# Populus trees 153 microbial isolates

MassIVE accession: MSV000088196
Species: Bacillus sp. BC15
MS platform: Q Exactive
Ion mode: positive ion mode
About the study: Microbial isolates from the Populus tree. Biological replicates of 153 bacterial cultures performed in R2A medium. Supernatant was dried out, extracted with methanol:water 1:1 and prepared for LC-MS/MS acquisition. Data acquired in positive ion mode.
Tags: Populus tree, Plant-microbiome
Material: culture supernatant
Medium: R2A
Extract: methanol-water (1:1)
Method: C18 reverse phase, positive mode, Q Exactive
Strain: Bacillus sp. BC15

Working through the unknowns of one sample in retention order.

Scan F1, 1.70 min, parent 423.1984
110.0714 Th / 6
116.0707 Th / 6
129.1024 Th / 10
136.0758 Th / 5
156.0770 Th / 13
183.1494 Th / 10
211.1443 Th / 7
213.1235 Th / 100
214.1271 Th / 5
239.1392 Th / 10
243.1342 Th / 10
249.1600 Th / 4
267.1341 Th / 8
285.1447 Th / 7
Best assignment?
Small ions: 156.0770 C6H10N3O2+, 116.0707 C5H10NO2+, 110.0714 C5H8N3+. Ranked ion formulas (unconfirmed): C18H27N6O6+ 0.36. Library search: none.

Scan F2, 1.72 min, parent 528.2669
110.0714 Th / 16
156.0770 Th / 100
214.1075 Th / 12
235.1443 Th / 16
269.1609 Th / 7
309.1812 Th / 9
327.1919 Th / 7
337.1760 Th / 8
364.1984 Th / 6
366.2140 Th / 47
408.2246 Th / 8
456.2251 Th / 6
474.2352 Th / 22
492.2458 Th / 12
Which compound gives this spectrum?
Likely formula C23H37N5O9 ([M+H]+, ion C23H38N5O9+). Estimated probability 0.80.
Peaks:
  492.2458 C23H34N5O7+ (loss of 2 H2O)
  474.2352 C23H32N5O6+ (loss of 3 H2O)
  456.2251 C23H30N5O5+ (loss of H8O4)
  366.2140 C17H28N5O4+ (loss of C6H10O5)
  364.1984 C17H26N5O4+ (loss of C6H12O5)
  337.1760 C17H25N2O5+ (loss of C6H13N3O4)
  327.1919 C16H27N2O5+
  309.1812 C16H25N2O4+
  269.1609 C12H21N4O3+
  235.1443 C13H19N2O2+
  214.1075 C10H16NO4+
  156.0770 C6H10N3O2+
  110.0714 C5H8N3+

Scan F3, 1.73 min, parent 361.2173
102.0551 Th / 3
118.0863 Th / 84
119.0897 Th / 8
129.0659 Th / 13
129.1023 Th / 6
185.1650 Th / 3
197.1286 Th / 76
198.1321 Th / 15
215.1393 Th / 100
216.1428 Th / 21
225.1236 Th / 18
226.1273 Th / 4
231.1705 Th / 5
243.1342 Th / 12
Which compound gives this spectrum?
Small ions: 129.0659 C5H9N2O2+, 118.0863 C5H12NO2+. Formula: undetermined. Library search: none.

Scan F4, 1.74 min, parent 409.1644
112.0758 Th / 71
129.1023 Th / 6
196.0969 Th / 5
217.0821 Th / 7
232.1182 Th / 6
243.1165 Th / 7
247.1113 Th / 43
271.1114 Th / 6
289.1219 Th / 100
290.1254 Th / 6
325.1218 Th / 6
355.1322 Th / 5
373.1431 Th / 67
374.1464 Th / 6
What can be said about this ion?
Ion formula probably C16H29N2O8S+. Estimated probability 0.64.
Peaks:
  373.1431 C16H25N2O6S+ (loss of 2 H2O)
  355.1322 C16H23N2O5S+ (loss of 3 H2O)
  325.1218 C15H21N2O4S+ (loss of CH8O4)
  289.1219 C12H21N2O4S+ (loss of C4H8O4)
  271.1114 C12H19N2O3S+ (loss of C4H10O5)
  247.1113 C10H19N2O3S+ (loss of C6H10O5)
  243.1165 C11H19N2O2S+ (loss of C5H10O6)
  232.1182 C10H18NO5+ (loss of C6H11NO3S)
  217.0821 C8H13N2O5+ (loss of C8H16O3S)
  196.0969 C10H14NO3+
  112.0758 C6H10NO+

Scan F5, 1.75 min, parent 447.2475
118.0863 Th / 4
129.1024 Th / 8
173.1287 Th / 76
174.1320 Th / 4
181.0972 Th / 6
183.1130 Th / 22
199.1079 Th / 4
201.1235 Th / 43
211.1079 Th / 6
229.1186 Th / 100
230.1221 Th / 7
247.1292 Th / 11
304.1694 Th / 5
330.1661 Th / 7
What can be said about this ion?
Small ions: 173.1287 C8H17N2O2+. Formula: undetermined. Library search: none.

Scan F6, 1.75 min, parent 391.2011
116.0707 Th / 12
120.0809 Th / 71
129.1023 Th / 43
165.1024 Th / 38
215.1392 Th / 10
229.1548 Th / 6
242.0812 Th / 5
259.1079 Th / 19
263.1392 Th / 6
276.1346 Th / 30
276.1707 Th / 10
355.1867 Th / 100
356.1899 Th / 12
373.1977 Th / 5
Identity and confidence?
Small ions: 165.1024 C9H13N2O+, 116.0707 C5H10NO2+. Formula: undetermined. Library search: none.

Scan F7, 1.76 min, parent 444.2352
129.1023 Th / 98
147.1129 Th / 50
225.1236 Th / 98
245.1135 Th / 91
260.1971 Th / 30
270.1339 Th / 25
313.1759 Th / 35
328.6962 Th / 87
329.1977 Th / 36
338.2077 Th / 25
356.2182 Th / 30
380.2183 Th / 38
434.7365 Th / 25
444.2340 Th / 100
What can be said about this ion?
Likely formula C20H33N3O8 ([M+H]+, ion C20H34N3O8+). This scan alone may not settle the call. Estimated probability 0.80.
Peaks:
  444.2340 C20H34N3O8+ precursor
  380.2183 C19H30N3O5+ (loss of CH2O2 + H2O)
  356.2182 C17H30N3O5+ (loss of C3H4O3)
  338.2077 C17H28N3O4+ (loss of C3H6O4)
  313.1759 C15H25N2O5+ (loss of C5H9NO3)
  270.1339 C13H20NO5+ (loss of C7H14N2O3)
  260.1971 C12H26N3O3+ (loss of C8H8O5)
  245.1135 C10H17N2O5+ (loss of C10H17NO3)
  225.1236 C11H17N2O3+
  147.1129 C6H15N2O2+

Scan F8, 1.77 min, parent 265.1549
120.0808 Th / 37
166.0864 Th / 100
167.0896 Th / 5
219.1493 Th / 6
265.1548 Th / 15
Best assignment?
Tentatively 2-(5-aminopentanoylamino)-3-phenylpropanoic acid, NCCCCC(=O)NC(Cc1ccccc1)C(=O)O or a related isomer (C14H20N2O3, [M+H]+). Estimated probability 0.51.
Peaks:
  265.1548 C14H21N2O3+ precursor
  219.1493 C13H19N2O+ (loss of CH2O2)
  166.0864 C9H12NO2+ (loss of C5H9NO)
Structure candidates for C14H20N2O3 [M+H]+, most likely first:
  2-(5-aminopentanoylamino)-3-phenylpropanoic acid, NCCCCC(=O)NC(Cc1ccccc1)C(=O)O 0.13
  2-(4-aminopentanoylamino)-3-phenylpropanoic acid, CC(N)CCC(=O)NC(Cc1ccccc1)C(=O)O 0.11
  2-[(4-amino-2-methylbutanoyl)amino]-3-phenylpropanoic acid, CC(CCN)C(=O)NC(Cc1ccccc1)C(=O)O 0.04
  something else 0.72

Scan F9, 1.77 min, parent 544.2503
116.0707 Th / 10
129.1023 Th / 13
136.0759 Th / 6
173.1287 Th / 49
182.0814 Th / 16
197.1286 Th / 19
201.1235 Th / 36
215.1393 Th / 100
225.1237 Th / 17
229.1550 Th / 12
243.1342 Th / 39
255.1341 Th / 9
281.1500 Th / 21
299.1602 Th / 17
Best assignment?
Ion formula probably C24H38N3O11+. Estimated probability 0.88.
Peaks:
  299.1602 C14H23N2O5+
  281.1500 C14H21N2O4+
  255.1341 C12H19N2O4+
  243.1342 C11H19N2O4+
  229.1550 C11H21N2O3+
  225.1237 C11H17N2O3+
  215.1393 C10H19N2O3+
  201.1235 C9H17N2O3+
  197.1286 C10H17N2O2+
  182.0814 C9H12NO3+
  173.1287 C8H17N2O2+
  136.0759 C8H10NO+
  116.0707 C5H10NO2+

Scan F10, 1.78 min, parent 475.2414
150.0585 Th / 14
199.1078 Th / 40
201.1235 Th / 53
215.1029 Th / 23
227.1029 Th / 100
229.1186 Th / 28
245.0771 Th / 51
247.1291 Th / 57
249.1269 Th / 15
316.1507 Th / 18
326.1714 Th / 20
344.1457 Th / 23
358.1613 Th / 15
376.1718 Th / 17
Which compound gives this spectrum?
Ion formula probably C20H35N4O9+. This scan alone may not settle the call. Estimated probability 0.62.
Peaks:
  376.1718 C15H26N3O8+ (loss of C5H9NO)
  358.1613 C15H24N3O7+ (loss of C5H11NO2)
  344.1457 C14H22N3O7+ (loss of C6H13NO2)
  326.1714 C15H24N3O5+ (loss of C5H11NO4)
  316.1507 C13H22N3O6+ (loss of C7H13NO3)
  249.1269 C18H17O+
  247.1291 C10H19N2O5+
  245.0771 C9H13N2O6+
  229.1186 C10H17N2O4+
  227.1029 C10H15N2O4+
  215.1029 C9H15N2O4+
  201.1235 C9H17N2O3+
  199.1078 C9H15N2O3+

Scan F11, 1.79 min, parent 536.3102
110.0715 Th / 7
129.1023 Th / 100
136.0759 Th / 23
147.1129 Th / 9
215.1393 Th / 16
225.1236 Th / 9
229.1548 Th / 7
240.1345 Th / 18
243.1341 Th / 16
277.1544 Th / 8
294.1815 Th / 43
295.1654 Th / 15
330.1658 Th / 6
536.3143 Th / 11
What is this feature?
Likely formula C26H41N5O7 ([M+H]+, ion C26H42N5O7+). This scan alone may not settle the call. Estimated probability 0.71.
Peaks:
  536.3143 C26H42N5O7+ precursor
  330.1658 C14H24N3O6+
  295.1654 C15H23N2O4+
  294.1815 C15H24N3O3+
  277.1544 C15H21N2O3+
  243.1341 C11H19N2O4+
  240.1345 C11H18N3O3+
  229.1548 C11H21N2O3+
  225.1236 C11H17N2O3+
  215.1393 C10H19N2O3+
  147.1129 C6H15N2O2+
  136.0759 C8H10NO+
  110.0715 C5H8N3+

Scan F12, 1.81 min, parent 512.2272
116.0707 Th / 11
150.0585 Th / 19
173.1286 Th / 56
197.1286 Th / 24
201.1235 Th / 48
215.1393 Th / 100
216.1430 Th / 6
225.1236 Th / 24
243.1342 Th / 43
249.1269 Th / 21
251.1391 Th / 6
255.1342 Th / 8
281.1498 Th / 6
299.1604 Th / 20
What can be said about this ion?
Likely formula C20H37N3O10S ([M+H]+, ion C20H38N3O10S+). Estimated probability 0.87.
Peaks:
  299.1604 C14H23N2O5+
  281.1498 C14H21N2O4+
  255.1342 C12H19N2O4+
  251.1391 C13H19N2O3+
  243.1342 C11H19N2O4+
  225.1236 C11H17N2O3+
  215.1393 C10H19N2O3+
  201.1235 C9H17N2O3+
  197.1286 C10H17N2O2+
  173.1286 C8H17N2O2+
  150.0585 C5H12NO2S+
  116.0707 C5H10NO2+

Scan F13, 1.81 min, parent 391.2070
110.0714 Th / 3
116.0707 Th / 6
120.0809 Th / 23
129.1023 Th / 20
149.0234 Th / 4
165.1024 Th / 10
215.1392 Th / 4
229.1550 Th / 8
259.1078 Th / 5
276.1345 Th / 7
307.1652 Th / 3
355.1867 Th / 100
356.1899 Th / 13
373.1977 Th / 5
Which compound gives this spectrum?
Likely formula C17H30N2O8 ([M+H]+, ion C17H31N2O8+). This scan alone may not settle the call. Estimated probability 0.88.
Peaks:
  373.1977 C17H29N2O7+ (loss of H2O)
  355.1867 C17H27N2O6+ (loss of 2 H2O)
  259.1078 C14H15N2O3+ (loss of C3H16O5)
  229.1550 C11H21N2O3+ (loss of C6H10O5)
  215.1392 C10H19N2O3+ (loss of C7H12O5)
  165.1024 C9H13N2O+
  116.0707 C5H10NO2+

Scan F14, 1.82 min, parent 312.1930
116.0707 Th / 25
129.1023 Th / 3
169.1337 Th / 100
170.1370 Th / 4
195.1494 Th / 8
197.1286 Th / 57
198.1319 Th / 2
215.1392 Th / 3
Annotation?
Tentatively Pro-Val-Pro, CC(C)C(NC(=O)C1CCCN1)C(=O)N1CCCC1C(=O)O or a related isomer (C15H25N3O4, [M+H]+). Class: Carboxylic acids and derivatives. Estimated probability 0.52.
Peaks:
  197.1286 C10H17N2O2+ (loss of C5H9NO2)
  195.1494 C11H19N2O+ (loss of C4H7NO3)
  169.1337 C9H17N2O+ (loss of C6H9NO3)
  116.0707 C5H10NO2+ (loss of C10H16N2O2)
Structure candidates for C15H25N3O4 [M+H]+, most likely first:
  Pro-Val-Pro, CC(C)C(NC(=O)C1CCCN1)C(=O)N1CCCC1C(=O)O 0.30
  Val-pro-pro, CC(C)C(N)C(=O)N1CCCC1C(=O)N1CCCC1C(=O)O 0.11
  something else 0.59

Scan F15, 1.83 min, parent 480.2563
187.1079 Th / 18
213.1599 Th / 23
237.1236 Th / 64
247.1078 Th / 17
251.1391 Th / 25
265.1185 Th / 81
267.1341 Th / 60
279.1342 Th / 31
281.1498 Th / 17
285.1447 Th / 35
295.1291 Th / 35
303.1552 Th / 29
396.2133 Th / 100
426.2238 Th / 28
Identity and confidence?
Losses from the precursor: 3 H2O to 426.2238. Formula: undetermined. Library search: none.
